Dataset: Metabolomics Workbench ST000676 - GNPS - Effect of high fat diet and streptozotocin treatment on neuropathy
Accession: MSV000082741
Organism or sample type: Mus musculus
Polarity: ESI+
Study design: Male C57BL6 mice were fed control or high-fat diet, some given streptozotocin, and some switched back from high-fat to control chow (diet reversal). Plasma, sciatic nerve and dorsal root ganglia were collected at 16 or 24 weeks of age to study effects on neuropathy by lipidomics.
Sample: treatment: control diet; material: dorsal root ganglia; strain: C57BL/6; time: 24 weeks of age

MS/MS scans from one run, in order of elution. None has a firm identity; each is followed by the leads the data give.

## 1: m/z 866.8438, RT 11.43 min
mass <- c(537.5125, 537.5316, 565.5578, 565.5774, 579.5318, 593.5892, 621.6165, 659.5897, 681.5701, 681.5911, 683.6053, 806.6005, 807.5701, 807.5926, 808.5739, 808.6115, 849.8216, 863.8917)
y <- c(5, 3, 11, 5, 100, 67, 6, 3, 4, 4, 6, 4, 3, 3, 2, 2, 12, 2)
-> Best ion formula, uncertain: C55H112NO5+.

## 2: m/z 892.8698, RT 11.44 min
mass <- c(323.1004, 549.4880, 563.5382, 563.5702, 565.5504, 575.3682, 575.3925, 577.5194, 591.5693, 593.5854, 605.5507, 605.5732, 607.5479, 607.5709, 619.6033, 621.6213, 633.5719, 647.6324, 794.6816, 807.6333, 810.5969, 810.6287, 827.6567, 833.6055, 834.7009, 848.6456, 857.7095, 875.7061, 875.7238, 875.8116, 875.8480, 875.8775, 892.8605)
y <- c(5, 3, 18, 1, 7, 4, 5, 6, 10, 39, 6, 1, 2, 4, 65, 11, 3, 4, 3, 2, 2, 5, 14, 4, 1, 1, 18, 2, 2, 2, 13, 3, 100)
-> Precursor loses NH3 to 875.8480. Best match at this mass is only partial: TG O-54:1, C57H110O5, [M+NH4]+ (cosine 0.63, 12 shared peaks).

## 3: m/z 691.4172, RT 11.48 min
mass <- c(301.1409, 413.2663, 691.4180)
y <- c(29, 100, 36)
annotation <- c("C16H22NaO4+", NA, "C40H60NaO8+ precursor")
-> Composition C40H60NaO8+; not identified further. A better scan would help confirm this. (p = 0.91)

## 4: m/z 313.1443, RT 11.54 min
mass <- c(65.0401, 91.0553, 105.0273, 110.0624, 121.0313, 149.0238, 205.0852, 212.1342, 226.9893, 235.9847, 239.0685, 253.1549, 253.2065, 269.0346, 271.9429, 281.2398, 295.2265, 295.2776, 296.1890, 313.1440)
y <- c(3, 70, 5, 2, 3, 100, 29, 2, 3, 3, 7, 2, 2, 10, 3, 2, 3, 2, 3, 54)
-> Formula candidates: C19H21O4+ 0.65; C16H25O4S+ 0.10. If right, neutral C19H20O4, [M+H]+. Assuming C19H21O4+: assigned ions: 205.0852 C12H13O3+, 149.0238 C8H5O3+, 91.0553 C7H7+.

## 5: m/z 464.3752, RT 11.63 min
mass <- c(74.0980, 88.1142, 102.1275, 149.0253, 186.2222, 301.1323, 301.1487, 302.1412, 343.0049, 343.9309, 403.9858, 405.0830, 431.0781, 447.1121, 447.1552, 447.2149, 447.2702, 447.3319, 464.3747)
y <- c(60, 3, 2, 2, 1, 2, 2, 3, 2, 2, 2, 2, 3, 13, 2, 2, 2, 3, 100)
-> Best ion formula, uncertain: C28H50NO4+. A better scan would help confirm this.

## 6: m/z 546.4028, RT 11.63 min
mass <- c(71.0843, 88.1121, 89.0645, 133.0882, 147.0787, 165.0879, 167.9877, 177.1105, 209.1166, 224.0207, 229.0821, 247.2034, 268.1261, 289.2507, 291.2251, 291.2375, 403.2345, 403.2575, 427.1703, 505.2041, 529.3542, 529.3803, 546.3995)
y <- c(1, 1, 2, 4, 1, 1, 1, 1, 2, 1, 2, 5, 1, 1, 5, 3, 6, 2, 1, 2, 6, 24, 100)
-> Best ion formula, uncertain: C29H56NO8+. A better scan would help confirm this.

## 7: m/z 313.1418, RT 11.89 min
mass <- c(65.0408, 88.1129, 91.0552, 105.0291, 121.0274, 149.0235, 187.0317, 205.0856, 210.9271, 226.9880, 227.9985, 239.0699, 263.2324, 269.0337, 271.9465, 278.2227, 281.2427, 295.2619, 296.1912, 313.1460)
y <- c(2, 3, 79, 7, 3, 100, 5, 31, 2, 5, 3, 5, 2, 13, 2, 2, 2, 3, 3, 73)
annotation <- c(NA, NA, "C7H7+", NA, NA, "C8H5O3+", NA, "C12H13O3+", NA, NA, NA, "C15H11O3+", NA, NA, NA, NA, NA, NA, NA, "C19H21O4+ precursor")
-> Likely Benzyl butyl phthalate, CCCCOC(=O)c1ccccc1C(=O)OCc1ccccc1 or a close isomer (C19H20O4, [M+H]+). Likely class: Benzene and substituted derivatives. (p = 0.79).
Structure candidates for C19H20O4 [M+H]+, most likely first: Benzyl butyl phthalate, CCCCOC(=O)c1ccccc1C(=O)OCc1ccccc1, p=44%; other, p=56%

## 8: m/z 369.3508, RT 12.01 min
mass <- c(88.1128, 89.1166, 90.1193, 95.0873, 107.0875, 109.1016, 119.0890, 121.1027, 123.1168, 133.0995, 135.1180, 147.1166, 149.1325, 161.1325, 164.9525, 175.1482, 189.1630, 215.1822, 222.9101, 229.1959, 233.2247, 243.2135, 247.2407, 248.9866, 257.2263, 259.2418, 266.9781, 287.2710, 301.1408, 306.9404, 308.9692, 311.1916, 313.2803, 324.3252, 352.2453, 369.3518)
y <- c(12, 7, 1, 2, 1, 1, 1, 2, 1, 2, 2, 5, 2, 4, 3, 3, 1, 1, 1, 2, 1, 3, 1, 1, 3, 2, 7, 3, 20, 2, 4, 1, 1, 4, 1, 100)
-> Composition C27H45+; not identified further.

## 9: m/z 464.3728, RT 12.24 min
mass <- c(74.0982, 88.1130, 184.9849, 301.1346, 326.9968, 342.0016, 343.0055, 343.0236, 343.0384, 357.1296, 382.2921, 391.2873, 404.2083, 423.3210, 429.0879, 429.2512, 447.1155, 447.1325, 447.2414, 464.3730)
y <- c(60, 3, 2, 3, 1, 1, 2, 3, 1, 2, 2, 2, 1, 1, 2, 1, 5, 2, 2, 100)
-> Best ion formula, uncertain: C28H50NO4+. A better scan would help confirm this.

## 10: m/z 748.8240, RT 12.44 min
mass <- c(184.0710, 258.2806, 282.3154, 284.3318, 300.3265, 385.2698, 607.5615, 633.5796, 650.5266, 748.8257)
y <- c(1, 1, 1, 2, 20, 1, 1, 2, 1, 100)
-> Formula candidates: C51H106NO+ 0.73. Assuming C51H106NO+: peaks explained: 300.3265 C19H42NO+, 284.3318 C19H42N+, 282.3154 C19H40N+.
